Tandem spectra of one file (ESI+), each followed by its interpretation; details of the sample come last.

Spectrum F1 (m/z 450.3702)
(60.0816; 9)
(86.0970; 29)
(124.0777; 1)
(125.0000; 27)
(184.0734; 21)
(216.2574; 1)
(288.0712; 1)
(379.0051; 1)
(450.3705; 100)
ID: Tentatively nonadecyl 2-(trimethylazaniumyl)ethyl phosphate, CCCCCCCCCCCCCCCCCCCOP(=O)([O-])OCC[N+](C)(C)C or a related isomer (C24H52NO4P, [M+H]+). Class: Organonitrogen compounds. Confidence 0.59. Eluted at 801 s.
Candidates for C24H52NO4P [M+H]+, with the chance of each: 0.59 nonadecyl 2-(trimethylazaniumyl)ethyl phosphate, CCCCCCCCCCCCCCCCCCCOP(=O)([O-])OCC[N+](C)(C)C; 0.41 none of these
Peak assignments: 450.3705 C24H53NO4P+ precursor; 125.0000 C2H6O4P+; 86.0970 C5H12N+; 60.0816 C3H10N+

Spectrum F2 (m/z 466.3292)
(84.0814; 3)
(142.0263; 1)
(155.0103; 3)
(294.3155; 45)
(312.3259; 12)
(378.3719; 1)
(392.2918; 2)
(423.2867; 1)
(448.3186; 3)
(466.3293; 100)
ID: The ion is C23H49NO6P+. Eluted at 802 s.

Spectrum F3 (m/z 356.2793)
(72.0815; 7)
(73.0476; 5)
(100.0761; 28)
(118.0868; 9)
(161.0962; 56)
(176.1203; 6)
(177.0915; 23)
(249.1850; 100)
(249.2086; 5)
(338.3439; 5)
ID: Formula candidates: C20H38NO4+ (51% of fragment height). Under C20H38NO4+: main product ions: 177.0915 C11H13O2+, 161.0962 C11H13O+, 118.0868 C5H12NO2+, 100.0761 C5H10NO+, 72.0815 C4H10N+. Eluted at 800 s.

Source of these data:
Sample origin: Mus musculus
Mass spectrometer: Q Exactive
Sample metadata: extract: chloroform lipid extract, 3x diluted; material: whole brain; method: reverse phase LC, Q Exactive, positive mode; genotype: wild type
Dataset: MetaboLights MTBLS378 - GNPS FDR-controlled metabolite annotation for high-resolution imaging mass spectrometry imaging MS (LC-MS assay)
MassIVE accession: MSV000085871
